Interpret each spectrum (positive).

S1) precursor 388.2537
89.0597 100 C4H9O2+
133.0858 61 C6H13O3+
371.2300 23
177.1126 21 C8H17O4+
90.9765 4
107.0697 3
331.0169 3
87.0442 3
118.9138 2
143.1631 2
[M+NH4]+ of C16H34O9; best candidate, uncertain: Octaethylene glycol, OCCOCCOCCOCCOCCOCCOCCOCCO. tR 332 s.
Ranked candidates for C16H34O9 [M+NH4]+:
- Octaethylene glycol, OCCOCCOCCOCCOCCOCCOCCOCCO (0.53)
- other (0.47)

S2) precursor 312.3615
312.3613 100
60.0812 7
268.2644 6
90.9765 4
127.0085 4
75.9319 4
Tentative composition C21H46N+. tR 336 s.

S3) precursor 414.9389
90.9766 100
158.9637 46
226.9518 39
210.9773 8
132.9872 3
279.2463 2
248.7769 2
Reads as inorganic or metal-containing ion. tR 338 s.

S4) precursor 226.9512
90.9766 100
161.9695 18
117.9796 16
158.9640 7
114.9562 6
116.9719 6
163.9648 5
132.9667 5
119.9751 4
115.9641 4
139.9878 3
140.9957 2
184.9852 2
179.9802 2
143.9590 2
Reads as inorganic or metal-containing ion. tR 339 s.

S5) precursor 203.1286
203.1293 100 C11H15N4+ (precursor)
186.1030 20 C11H12N3+ (NH3 lost)
121.9662 20
162.1025 19 C9H12N3+ (C2H3N lost)
121.0765 10 C7H9N2+ (C4H6N2 lost)
181.0026 7
187.0983 5 C10H11N4+ (CH4 lost)
145.0757 5 C9H9N2+ (C2H6N2 lost)
163.0986 4 C8H11N4+ (C3H4 lost)
180.0026 4
144.1568 3
144.9838 3
184.1408 3
102.1414 3
53.9392 2
Ion formula C11H15N4+; adduct and structure open. A better scan would help confirm this. tR 341 s.

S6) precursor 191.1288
191.1296 100 C10H15N4+ (precursor)
108.9042 24
150.1024 22 C8H12N3+ (C2H3N lost)
151.1102 19 C8H13N3+•
149.9308 12
149.0824 11 C7H9N4+ (C3H6 lost)
173.0818 10
123.9722 10
109.0757 9 C6H9N2+ (C4H6N2 lost)
149.1074 9 C9H13N2+ (CH2N2 lost)
174.1031 7 C10H12N3+ (NH3 lost)
148.0873 7 C8H10N3+ (C2H5N lost)
167.9416 7
133.0763 6 C8H9N2+ (C2H6N2 lost)
124.0871 5 C6H10N3+ (C4H5N lost)
150.0776 4
151.0866 4
150.0666 4
Ion formula C10H15N4+; adduct and structure open. This ion alone may not settle the call. tR 342 s.

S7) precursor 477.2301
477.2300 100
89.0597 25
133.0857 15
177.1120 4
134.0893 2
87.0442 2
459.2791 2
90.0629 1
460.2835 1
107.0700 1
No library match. Ranked ion formulas (unconfirmed): C20H38NaO11+ (score 0.25, explains 72%); C22H37O11+ (score 0.16, explains 72%); C26H37O6S+ (score 0.09, explains 72%). tR 346 s.

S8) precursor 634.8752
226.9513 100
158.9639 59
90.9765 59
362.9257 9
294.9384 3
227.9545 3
Reads as inorganic or metal-containing ion. tR 346 s.

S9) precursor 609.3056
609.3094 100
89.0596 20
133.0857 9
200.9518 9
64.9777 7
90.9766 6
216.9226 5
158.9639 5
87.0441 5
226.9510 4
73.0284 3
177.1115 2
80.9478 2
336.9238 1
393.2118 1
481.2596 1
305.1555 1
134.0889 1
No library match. No confident formula. tR 347 s.

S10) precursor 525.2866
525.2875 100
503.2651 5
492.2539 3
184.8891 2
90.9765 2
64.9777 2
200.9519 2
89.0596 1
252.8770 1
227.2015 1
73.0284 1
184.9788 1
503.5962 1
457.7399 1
Tentative composition C22H46NaO12+. This ion alone may not settle the call. tR 347 s.

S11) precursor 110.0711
110.0712 100 C5H8N3+ (precursor)
87.0040 11
69.0449 11 C3H5N2+ (C2H3N lost)
93.0446 3 C5H5N2+ (NH3 lost)
70.0653 3 C4H8N+ (CN2 lost)
83.0604 2 C4H7N2+ (HCN lost)
96.0092 2
77.9987 1
Ion formula C5H8N3+; adduct and structure open. tR 347 s.

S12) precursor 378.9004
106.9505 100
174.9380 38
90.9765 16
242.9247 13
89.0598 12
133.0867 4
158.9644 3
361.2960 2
Reads as inorganic or metal-containing ion. tR 350 s.

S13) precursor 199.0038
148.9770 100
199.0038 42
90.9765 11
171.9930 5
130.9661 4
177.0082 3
Reads as inorganic or metal-containing ion. tR 350 s.

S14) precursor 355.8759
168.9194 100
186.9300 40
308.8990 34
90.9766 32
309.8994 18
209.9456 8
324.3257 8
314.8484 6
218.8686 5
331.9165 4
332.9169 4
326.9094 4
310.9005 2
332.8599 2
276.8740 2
Reads as inorganic or metal-containing ion. tR 352 s.

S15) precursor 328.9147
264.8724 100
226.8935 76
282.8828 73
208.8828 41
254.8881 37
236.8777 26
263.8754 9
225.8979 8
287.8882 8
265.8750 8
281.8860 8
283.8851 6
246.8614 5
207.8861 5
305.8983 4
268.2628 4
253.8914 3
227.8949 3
Reads as inorganic or metal-containing ion. tR 353 s.

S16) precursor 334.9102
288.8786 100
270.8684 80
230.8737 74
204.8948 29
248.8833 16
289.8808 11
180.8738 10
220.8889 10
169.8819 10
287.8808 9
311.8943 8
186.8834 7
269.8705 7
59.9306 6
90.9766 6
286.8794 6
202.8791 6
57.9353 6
Reads as inorganic or metal-containing ion. tR 354 s.

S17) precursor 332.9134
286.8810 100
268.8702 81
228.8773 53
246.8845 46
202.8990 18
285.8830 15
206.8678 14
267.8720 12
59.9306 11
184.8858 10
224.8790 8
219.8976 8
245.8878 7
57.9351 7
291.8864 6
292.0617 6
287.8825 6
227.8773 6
Reads as inorganic or metal-containing ion. tR 356 s.

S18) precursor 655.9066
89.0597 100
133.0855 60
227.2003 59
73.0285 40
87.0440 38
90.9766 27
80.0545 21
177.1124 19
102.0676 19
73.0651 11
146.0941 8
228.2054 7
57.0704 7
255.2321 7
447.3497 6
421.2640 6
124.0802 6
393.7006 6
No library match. No confident formula. tR 358 s.

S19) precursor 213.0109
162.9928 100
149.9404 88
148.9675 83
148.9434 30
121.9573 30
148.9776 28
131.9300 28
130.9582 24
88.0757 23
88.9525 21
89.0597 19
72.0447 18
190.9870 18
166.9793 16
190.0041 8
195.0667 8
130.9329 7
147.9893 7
Reads as inorganic or metal-containing ion. tR 360 s.

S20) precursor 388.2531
89.0597 100 C4H9O2+
133.0857 75 C6H13O3+
371.2282 25 C16H35O9+ (NH3 lost)
90.9765 19
177.1127 19 C8H17O4+
91.9284 5
107.0705 4 C4H11O3+
347.8192 3
337.0713 3
338.8420 3
165.1633 3
353.3357 3
73.9320 3
[M+NH4]+ of C16H34O9; best candidate, uncertain: Octaethylene glycol, OCCOCCOCCOCCOCCOCCOCCOCCO. tR 361 s.
Ranked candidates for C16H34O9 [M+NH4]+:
- Octaethylene glycol, OCCOCCOCCOCCOCCOCCOCCOCCO (0.52)
- other (0.48)

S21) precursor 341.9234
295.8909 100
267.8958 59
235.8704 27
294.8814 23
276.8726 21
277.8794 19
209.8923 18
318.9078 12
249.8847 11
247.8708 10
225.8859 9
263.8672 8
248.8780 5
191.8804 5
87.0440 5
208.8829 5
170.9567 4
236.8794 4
Reads as inorganic or metal-containing ion. tR 362 s.

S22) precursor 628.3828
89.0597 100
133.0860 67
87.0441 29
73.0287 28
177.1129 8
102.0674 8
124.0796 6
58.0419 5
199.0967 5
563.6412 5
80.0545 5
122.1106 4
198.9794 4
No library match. Ranked ion formulas (unconfirmed): C36H54NO8+ (score 0.58, explains 78%). Assuming C36H54NO8+: fragment formulas: 199.0967 C10H15O4+, 87.0441 C4H7O2+, 73.0287 C3H5O2+. tR 372 s.

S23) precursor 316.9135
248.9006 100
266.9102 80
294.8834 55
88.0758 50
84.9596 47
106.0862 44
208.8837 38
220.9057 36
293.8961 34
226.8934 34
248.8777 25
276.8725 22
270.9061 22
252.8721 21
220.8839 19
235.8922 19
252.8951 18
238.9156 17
Reads as inorganic or metal-containing ion. tR 373 s.

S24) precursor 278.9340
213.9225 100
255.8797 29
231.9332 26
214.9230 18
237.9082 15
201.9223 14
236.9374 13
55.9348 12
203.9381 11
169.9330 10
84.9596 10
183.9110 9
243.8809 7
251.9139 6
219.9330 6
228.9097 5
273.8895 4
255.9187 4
Reads as inorganic or metal-containing ion. tR 377 s.

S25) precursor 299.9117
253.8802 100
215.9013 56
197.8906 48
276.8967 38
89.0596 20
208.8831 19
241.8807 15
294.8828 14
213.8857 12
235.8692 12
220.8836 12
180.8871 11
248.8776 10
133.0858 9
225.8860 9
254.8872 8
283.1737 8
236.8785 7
Reads as inorganic or metal-containing ion. tR 378 s.

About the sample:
Instrument: Q Exactive
Run type: blank
Method: Luna 1.6 um C18 PS
Study: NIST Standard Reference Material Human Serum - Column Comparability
